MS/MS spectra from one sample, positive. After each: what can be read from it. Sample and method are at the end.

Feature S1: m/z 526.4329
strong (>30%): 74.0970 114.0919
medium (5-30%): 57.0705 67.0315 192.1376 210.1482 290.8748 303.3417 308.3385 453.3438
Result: Small ions: 114.0919 C6H12NO+, 74.0970 C4H12N+, 57.0705 C4H9+. Observed at 285 s.

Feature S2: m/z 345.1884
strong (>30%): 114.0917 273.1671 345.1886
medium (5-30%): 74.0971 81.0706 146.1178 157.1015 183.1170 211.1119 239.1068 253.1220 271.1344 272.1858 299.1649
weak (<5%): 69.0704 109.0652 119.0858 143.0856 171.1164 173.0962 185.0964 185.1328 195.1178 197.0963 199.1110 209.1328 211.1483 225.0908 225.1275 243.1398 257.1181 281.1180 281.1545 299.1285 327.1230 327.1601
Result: Best ion formula, uncertain: C15H30NaO7+. This spectrum alone may not be enough to confirm it. Observed at 289 s.

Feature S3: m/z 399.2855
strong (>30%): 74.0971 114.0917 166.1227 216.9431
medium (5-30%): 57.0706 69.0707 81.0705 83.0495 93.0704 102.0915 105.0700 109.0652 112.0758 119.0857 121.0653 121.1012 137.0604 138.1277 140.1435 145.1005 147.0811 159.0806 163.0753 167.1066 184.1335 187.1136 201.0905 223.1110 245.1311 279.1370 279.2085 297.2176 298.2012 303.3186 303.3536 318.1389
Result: Best ion formula, uncertain: C21H39N2O5+. Estimated probability 0.57. Observed at 334 s.
Peak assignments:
57.0706 = C4H9+
69.0707 = C5H9+
74.0971 = C4H12N+
81.0705 = C6H9+
83.0495 = C5H7O+
93.0704 = C7H9+
102.0915 = C5H12NO+
105.0700 = C8H9+
109.0652 = C7H9O+
112.0758 = C6H10NO+
114.0917 = C6H12NO+
119.0857 = C9H11+
121.0653 = C8H9O+
121.1012 = C9H13+
137.0604 = C8H9O2+
138.1277 = C9H16N+
140.1435 = C9H18N+
147.0811 = C10H11O+
159.0806 = C11H11O+
163.0753 = C10H11O2+
166.1227 = C10H16NO+
167.1066 = C10H15O2+
184.1335 = C10H18NO2+
279.2085 = C16H27N2O2+
297.2176 = C16H29N2O3+
298.2012 = C16H28NO4+

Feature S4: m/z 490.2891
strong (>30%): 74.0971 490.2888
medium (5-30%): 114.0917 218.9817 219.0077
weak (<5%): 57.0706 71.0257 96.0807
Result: Ion C24H41N3NaO6+, likely [M+Na]+ of C24H41N3O6; structure open. Class: Carboxylic acids and derivatives. This ion alone may not settle the call. Estimated probability 0.77. Observed at 356 s.
Peak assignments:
57.0706 = C4H9+
74.0971 = C4H12N+
96.0807 = C6H10N+
114.0917 = C6H12NO+
490.2888 = C24H41N3NaO6+ precursor

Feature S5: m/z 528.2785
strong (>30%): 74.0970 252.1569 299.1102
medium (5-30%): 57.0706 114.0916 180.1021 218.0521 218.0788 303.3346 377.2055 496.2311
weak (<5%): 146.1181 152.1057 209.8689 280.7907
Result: Small ions: 114.0916 C6H12NO+, 74.0970 C4H12N+. Observed at 358 s.

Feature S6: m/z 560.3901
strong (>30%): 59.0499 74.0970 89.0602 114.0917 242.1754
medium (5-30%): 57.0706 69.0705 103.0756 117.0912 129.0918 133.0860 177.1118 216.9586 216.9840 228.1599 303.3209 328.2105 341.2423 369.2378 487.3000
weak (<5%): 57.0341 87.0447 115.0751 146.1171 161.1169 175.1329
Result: Small ions: 133.0860 C6H13O3+, 129.0918 C7H13O2+, 117.0912 C6H13O2+, 114.0917 C6H12NO+, 103.0756 C5H11O2+, 89.0602 C4H9O2+, 74.0970 C4H12N+, 69.0705 C5H9+. Possible markers: 89.0602 (polyethylene glycol unit). Observed at 360 s.

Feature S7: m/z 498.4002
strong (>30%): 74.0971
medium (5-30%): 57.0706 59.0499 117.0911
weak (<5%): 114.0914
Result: Small ions: 117.0911 C6H13O2+, 74.0971 C4H12N+. Observed at 369 s.

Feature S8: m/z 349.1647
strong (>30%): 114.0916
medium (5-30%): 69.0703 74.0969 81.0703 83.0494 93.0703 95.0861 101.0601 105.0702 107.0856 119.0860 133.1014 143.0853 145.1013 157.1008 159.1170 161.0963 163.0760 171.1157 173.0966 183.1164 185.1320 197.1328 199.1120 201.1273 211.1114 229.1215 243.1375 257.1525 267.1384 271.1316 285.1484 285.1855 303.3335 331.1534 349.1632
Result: Ion C19H25O6+, likely [M+H]+ of C19H24O6; structure open. Estimated probability 0.86. Observed at 396 s.
Peak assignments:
69.0703 = C5H9+
81.0703 = C6H9+
83.0494 = C5H7O+
93.0703 = C7H9+
95.0861 = C7H11+
101.0601 = C5H9O2+
105.0702 = C8H9+
107.0856 = C8H11+
119.0860 = C9H11+
133.1014 = C10H13+
143.0853 = C11H11+
145.1013 = C11H13+
157.1008 = C12H13+
159.1170 = C12H15+
161.0963 = C11H13O+
163.0760 = C10H11O2+
173.0966 = C12H13O+
183.1164 = C14H15+
185.1320 = C14H17+
197.1328 = C15H17+
199.1120 = C14H15O+
201.1273 = C14H17O+
211.1114 = C15H15O+
267.1384 = C18H19O2+ (CH6O4 lost)
285.1484 = C18H21O3+ (CH2O2 + H2O lost)
349.1632 = C19H25O6+ precursor

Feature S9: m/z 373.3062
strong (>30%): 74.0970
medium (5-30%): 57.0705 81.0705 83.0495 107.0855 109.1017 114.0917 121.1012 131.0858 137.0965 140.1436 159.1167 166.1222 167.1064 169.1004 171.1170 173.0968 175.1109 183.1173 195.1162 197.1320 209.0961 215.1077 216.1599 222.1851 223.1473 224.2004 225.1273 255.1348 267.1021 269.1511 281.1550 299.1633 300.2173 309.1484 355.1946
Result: Ranked ion formulas (unconfirmed): C20H41N2O4+ (score 0.43, explains 57%). Small ions: 171.1170 C13H15+, 140.1436 C9H18N+, 137.0965 C9H13O+, 131.0858 C10H11+, 121.1012 C9H13+, 114.0917 C6H12NO+, 109.1017 C8H13+, 107.0855 C8H11+, 83.0495 C5H7O+, 81.0705 C6H9+, 74.0970 C4H12N+. Observed at 402 s.

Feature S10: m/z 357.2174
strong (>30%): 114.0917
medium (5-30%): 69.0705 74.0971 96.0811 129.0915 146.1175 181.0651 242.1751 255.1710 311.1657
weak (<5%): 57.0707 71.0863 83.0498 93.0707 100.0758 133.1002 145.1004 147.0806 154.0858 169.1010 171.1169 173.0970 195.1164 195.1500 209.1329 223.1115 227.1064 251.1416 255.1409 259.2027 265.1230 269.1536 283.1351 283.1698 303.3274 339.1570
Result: Best ion formula, uncertain: C21H29N2O3+. Estimated probability 0.57. Observed at 404 s.
Peak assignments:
69.0705 = C5H9+
71.0863 = C5H11+
74.0971 = C4H12N+
96.0811 = C6H10N+
100.0758 = C5H10NO+
114.0917 = C6H12NO+
129.0915 = C7H13O2+
146.1175 = C7H16NO2+
181.0651 = C13H9O+
195.1164 = C15H15+
242.1751 = C13H24NO3+
255.1710 = C13H23N2O3+
311.1657 = C20H23O3+ (CH6N2 lost)

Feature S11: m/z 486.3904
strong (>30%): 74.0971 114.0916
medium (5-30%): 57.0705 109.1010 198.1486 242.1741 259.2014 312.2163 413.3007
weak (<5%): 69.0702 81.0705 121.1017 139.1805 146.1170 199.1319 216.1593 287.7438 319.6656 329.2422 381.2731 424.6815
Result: Ranked ion formulas (unconfirmed): C26H52N3O5+ (score 0.32, explains 53%). Small ions: 114.0916 C6H12NO+, 109.1010 C8H13+, 74.0971 C4H12N+, 57.0705 C4H9+. Observed at 404 s.

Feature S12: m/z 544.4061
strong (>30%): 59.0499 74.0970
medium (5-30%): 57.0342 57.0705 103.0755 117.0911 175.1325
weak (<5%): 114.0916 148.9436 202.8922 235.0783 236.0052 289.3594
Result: Best ion formula, uncertain: C26H58NO10+. Estimated probability 0.85. Observed at 420 s.
Peak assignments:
57.0342 = C3H5O+
57.0705 = C4H9+
59.0499 = C3H7O+
103.0755 = C5H11O2+
117.0911 = C6H13O2+
175.1325 = C9H19O3+

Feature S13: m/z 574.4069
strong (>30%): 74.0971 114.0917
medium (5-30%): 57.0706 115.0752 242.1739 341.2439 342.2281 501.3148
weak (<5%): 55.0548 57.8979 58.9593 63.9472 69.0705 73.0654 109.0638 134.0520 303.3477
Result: Ranked ion formulas (unconfirmed): C29H56N3O8+ (score 0.42, explains 68%). Small ions: 115.0752 C6H11O2+, 114.0917 C6H12NO+, 74.0971 C4H12N+. Observed at 426 s.

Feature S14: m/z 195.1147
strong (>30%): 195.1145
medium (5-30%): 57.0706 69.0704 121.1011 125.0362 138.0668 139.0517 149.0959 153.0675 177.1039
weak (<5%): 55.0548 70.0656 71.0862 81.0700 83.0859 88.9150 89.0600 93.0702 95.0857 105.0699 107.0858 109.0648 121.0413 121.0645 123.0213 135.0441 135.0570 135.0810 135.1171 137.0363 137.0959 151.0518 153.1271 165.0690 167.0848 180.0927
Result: Losses from the precursor: H2O to 177.1039, C2H4 to 167.0848, C3H6 to 153.0675, C4H8 to 139.0517. Small ions: 135.0810 C9H11O+, 121.1011 C9H13+, 109.0648 C7H9O+, 107.0858 C8H11+, 105.0699 C8H9+, 95.0857 C7H11+, 93.0702 C7H9+, 89.0600 C4H9O2+, 83.0859 C6H11+, 81.0700 C6H9+, 71.0862 C5H11+, 70.0656 C4H8N+, 69.0704 C5H9+, 55.0548 C4H7+. Possible markers: 89.0600 (polyethylene glycol unit), 70.0656 (proline immonium). Observed at 438 s.

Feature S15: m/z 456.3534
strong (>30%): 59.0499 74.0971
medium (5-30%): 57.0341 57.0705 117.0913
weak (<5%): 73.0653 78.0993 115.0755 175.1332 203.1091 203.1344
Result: Best ion formula, uncertain: C22H50NO8+. Class: Organooxygen compounds. Estimated probability 0.88. Observed at 443 s.
Peak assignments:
57.0341 = C3H5O+
57.0705 = C4H9+
59.0499 = C3H7O+
73.0653 = C4H9O+
115.0755 = C6H11O2+
117.0913 = C6H13O2+

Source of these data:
Source given for the study: environmental samples
MS platform: Q Exactive
Material: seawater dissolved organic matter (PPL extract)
Method: LC-MS/MS positive mode, Q Exactive
Setting: CTD cast seawater
Dataset: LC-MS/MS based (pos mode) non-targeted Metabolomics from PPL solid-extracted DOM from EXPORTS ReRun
